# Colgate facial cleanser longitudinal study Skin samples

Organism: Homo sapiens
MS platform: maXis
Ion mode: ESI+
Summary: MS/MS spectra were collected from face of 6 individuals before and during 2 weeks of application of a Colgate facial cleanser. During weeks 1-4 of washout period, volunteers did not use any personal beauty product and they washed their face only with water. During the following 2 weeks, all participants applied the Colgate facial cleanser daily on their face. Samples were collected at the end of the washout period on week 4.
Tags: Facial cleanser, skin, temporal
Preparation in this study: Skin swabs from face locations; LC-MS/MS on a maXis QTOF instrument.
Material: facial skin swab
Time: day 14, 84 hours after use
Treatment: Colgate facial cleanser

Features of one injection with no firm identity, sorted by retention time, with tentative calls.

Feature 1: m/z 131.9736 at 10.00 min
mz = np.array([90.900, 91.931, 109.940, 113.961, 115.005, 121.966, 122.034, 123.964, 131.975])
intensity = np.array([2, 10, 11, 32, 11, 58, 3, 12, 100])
Reads as inorganic or metal-containing ion.

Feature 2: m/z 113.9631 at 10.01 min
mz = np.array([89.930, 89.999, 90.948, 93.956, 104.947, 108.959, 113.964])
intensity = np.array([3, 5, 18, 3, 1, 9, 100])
Likely iron adduct ion: FeC2H4NO+. A better scan would help confirm this.

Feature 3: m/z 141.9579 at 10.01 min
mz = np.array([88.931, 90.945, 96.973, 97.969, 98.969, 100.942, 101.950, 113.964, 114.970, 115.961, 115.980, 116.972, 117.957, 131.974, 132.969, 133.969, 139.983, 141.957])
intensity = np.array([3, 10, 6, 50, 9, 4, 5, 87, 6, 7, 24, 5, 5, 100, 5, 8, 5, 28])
Reads as inorganic or metal-containing ion.
